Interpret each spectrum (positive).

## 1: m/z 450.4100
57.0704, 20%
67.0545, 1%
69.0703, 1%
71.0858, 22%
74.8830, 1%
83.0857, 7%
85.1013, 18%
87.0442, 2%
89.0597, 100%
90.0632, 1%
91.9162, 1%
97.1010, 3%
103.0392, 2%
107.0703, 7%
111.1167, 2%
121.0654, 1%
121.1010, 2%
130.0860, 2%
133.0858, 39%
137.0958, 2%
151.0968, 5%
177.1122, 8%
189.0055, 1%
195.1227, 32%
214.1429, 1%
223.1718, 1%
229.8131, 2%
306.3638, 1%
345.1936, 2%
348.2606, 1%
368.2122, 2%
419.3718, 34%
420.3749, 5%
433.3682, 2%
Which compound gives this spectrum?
By mass alone: 151.0968 C6H15O4+, 107.0703 C4H11O3+, 89.0597 C4H9O2+, 85.1013 C6H13+, 83.0857 C6H11+, 71.0858 C5H11+, 57.0704 C4H9+. Commonly read as 89.0597 (polyethylene glycol unit), though other structures fit. No confident formula. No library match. It comes off at 8.5 min.

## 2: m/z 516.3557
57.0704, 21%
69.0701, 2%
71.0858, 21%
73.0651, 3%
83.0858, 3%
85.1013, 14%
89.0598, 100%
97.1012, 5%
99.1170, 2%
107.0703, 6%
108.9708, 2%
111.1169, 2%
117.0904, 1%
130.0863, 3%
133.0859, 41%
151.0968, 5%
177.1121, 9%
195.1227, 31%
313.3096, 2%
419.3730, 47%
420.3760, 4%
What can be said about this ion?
[M+NH4]+ of C24H50O8S; a weak lead is CCCCCCCCCCCCCCCCOCCOCCOCCOCCOS(=O)(=O)O or something close to it. Class: Organic sulfuric acids and derivatives. Estimated probability 0.58. It comes off at 8.5 min.
Possible structures for C24H50O8S [M+NH4]+ (probability): CCCCCCCCCCCCCCCCOCCOCCOCCOCCOS(=O)(=O)O (0.58) | other (0.42)
Assigned peaks: 57.0704 = C4H9+ | 71.0858 = C5H11+ | 85.1013 = C6H13+ | 89.0598 = C4H9O2+ | 97.1012 = C7H13+ | 107.0703 = C4H11O3+ | 151.0968 = C6H15O4+ | 177.1121 = C8H17O4+ | 195.1227 = C8H19O5+ | 419.3730 = C24H51O5+ loss of H3NO3S

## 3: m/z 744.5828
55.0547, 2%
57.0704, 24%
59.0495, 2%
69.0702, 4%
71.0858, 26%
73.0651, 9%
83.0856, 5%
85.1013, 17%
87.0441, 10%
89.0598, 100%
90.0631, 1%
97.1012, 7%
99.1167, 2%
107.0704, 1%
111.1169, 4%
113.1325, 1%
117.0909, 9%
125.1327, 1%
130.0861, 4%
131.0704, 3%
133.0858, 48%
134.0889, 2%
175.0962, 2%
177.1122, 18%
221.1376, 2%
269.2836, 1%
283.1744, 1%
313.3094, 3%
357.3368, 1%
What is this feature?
[M+NH4]+ of C38H78O12; a weak lead is CCCCCCCCCCCCCCCCOCCOCCOCCOCCOCCOCCOCCOCCOCCOCCOCCO or something close to it. Class: Organooxygen compounds. Estimated probability 0.52. It comes off at 8.5 min.
Possible structures for C38H78O12 [M+NH4]+ (probability): CCCCCCCCCCCCCCCCOCCOCCOCCOCCOCCOCCOCCOCCOCCOCCOCCO (0.35) | other (0.65)
Assigned peaks: 57.0704 = C4H9+ | 71.0858 = C5H11+ | 73.0651 = C4H9O+ | 83.0856 = C6H11+ | 85.1013 = C6H13+ | 87.0441 = C4H7O2+ | 89.0598 = C4H9O2+ | 97.1012 = C7H13+ | 117.0909 = C6H13O2+ | 177.1122 = C8H17O4+

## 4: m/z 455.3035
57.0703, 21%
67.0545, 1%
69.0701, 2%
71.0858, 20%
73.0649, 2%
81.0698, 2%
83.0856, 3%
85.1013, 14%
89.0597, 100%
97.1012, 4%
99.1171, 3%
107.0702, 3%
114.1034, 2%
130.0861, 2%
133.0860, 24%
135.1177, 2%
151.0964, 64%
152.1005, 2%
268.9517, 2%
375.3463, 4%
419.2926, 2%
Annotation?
By mass alone: 89.0597 C4H9O2+, 85.1013 C6H13+, 71.0858 C5H11+, 57.0703 C4H9+. Commonly read as 89.0597 (polyethylene glycol unit), though other structures fit. Formula candidates: C22H47O7S+ 0.08. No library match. It comes off at 8.4 min.

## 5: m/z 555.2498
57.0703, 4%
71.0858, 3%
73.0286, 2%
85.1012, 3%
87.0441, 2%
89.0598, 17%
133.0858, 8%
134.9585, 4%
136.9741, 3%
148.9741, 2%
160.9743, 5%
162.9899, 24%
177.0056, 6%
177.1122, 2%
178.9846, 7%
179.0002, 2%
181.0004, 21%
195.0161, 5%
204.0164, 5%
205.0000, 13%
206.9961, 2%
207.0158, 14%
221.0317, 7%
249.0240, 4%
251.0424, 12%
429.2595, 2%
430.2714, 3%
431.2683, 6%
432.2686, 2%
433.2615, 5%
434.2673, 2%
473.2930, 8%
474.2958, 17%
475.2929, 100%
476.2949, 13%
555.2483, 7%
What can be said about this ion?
Neutral losses: SO3 to 475.2929. By mass alone: 89.0598 C4H9O2+. Commonly read as 89.0598 (polyethylene glycol unit), though other structures fit. No confident formula. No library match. It comes off at 8.5 min.

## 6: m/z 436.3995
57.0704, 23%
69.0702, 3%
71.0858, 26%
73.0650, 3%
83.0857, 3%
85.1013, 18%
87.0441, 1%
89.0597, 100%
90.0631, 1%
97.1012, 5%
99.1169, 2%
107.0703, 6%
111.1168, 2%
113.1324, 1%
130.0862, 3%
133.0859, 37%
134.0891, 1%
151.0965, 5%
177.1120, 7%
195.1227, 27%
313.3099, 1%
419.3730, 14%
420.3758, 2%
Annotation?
Likely 2-[2-[2-(2-hexadecoxyethoxy)ethoxy]ethoxy]ethanol, CCCCCCCCCCCCCCCCOCCOCCOCCOCCO or a close isomer (C24H50O5, [M+NH4]+). Class: Organooxygen compounds. Estimated probability 0.71. It comes off at 8.5 min.
Possible structures for C24H50O5 [M+NH4]+ (probability): 2-[2-[2-(2-hexadecoxyethoxy)ethoxy]ethoxy]ethanol, CCCCCCCCCCCCCCCCOCCOCCOCCOCCO (0.71) | other (0.29)
Assigned peaks: 57.0704 = C4H9+ | 71.0858 = C5H11+ | 85.1013 = C6H13+ | 97.1012 = C7H13+ | 107.0703 = C4H11O3+ | 151.0965 = C6H15O4+ | 195.1227 = C8H19O5+ | 419.3730 = C24H51O5+ loss of NH3

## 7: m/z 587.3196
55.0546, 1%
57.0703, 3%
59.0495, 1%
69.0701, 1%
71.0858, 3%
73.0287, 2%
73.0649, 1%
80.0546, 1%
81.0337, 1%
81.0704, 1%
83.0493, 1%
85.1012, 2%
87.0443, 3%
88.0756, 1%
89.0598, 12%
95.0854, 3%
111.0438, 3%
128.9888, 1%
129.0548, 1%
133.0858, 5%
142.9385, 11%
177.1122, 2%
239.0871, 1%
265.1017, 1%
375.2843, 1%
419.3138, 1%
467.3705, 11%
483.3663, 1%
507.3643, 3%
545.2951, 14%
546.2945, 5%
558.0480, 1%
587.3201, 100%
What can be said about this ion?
Best ion formula, uncertain: C29H43N6O7+. The call may need more than this one scan. Estimated probability 0.58. It comes off at 8.5 min.
Assigned peaks: 55.0546 = C4H7+ | 57.0703 = C4H9+ | 59.0495 = C3H7O+ | 69.0701 = C5H9+ | 71.0858 = C5H11+ | 73.0287 = C3H5O2+ | 73.0649 = C4H9O+ | 81.0337 = C5H5O+ | 81.0704 = C6H9+ | 83.0493 = C5H7O+ | 85.1012 = C6H13+ | 87.0443 = C4H7O2+ | 88.0756 = C4H10NO+ | 95.0854 = C7H11+ | 111.0438 = C6H7O2+ | 129.0548 = C6H9O3+ | 419.3138 = C22H39N6O2+ | 545.2951 = C28H41N4O7+ loss of CH2N2 | 546.2945 = C27H40N5O7+ loss of C2H3N | 587.3201 = C29H43N6O7+ precursor

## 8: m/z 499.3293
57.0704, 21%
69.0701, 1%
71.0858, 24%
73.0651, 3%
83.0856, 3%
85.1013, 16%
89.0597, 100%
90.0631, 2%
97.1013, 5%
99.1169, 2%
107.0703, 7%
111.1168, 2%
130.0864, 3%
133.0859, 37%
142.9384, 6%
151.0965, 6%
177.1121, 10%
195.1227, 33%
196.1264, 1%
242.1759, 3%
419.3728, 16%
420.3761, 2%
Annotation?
[M+H]+ of C24H50O8S; a weak lead is CCCCCCCCCCCCCCCCOCCOCCOCCOCCOS(=O)(=O)O or something close to it. Class: Organic sulfuric acids and derivatives. Estimated probability 0.53. It comes off at 8.5 min.
Possible structures for C24H50O8S [M+H]+ (probability): CCCCCCCCCCCCCCCCOCCOCCOCCOCCOS(=O)(=O)O (0.53) | other (0.47)
Assigned peaks: 57.0704 = C4H9+ | 71.0858 = C5H11+ | 85.1013 = C6H13+ | 89.0597 = C4H9O2+ | 97.1013 = C7H13+ | 107.0703 = C4H11O3+ | 151.0965 = C6H15O4+ | 177.1121 = C8H17O4+ | 195.1227 = C8H19O5+ | 419.3728 = C24H51O5+ loss of SO3

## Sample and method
Species: Mus musculus
MS platform: Q Exactive
Study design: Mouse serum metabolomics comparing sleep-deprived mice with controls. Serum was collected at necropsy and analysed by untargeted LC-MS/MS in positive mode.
Strain: C57BL/6N
Treatment: control (no sleep deprivation)
Health: healthy
Extract: methanol-water (4:1)
Material: serum
Method: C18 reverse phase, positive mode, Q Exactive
Project: ONR Primary - plasma
